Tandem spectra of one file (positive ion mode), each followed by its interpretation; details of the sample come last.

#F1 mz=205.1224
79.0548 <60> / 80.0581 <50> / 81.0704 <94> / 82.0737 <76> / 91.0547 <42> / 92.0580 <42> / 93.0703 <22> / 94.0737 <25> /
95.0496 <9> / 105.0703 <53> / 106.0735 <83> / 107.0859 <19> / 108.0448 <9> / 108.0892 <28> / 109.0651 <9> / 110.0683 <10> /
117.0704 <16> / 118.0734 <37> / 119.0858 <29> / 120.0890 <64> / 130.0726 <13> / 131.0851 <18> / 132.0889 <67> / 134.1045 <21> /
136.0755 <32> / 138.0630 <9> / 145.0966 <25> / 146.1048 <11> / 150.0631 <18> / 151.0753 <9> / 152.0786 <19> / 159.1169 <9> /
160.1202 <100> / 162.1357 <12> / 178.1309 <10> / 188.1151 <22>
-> Ion formula probably C13H17O2+. Much of the strong signal is not assigned to this ion. RT 10.0 min.

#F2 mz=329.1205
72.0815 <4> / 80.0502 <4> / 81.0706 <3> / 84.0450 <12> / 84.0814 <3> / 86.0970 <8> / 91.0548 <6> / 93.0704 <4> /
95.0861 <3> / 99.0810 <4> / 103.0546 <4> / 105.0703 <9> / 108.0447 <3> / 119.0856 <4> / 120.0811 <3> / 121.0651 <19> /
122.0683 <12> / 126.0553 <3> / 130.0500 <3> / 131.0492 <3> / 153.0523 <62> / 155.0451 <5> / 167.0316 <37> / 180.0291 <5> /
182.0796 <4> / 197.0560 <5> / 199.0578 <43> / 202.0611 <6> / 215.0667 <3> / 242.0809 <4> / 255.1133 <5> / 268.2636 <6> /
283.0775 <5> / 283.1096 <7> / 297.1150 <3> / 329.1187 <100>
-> By mass alone: 155.0451 C6H7N2O3+, 121.0651 C8H9O+, 120.0811 C8H10N+, 119.0856 C9H11+, 108.0447 C6H6NO+, 105.0703 C8H9+, 103.0546 C8H7+, 99.0810 C6H11O+, 95.0861 C7H11+, 93.0704 C7H9+, 91.0548 C7H7+, 86.0970 C5H12N+, 84.0450 C4H6NO+, 80.0502 C5H6N+. Often a marker: 84.0450 (glutamate or glutamine fragment); isomers are possible. Tentative formulas, best first: C11H17N6O6+ (82% of fragment height). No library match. RT 9.9 min.

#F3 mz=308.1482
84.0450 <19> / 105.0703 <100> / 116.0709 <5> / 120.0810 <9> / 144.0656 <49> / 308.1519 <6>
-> By mass alone: 144.0656 C6H10NO3+, 120.0810 C8H10N+, 105.0703 C8H9+, 84.0450 C4H6NO+. Often a marker: 84.0450 (glutamate or glutamine fragment); isomers are possible. No formula scored well. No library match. RT 10.0 min.

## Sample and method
Organism listed for the study: Streptomyces
Acquired on: Q Exactive
Sample: genotype: wild type; extract: methanol
Title: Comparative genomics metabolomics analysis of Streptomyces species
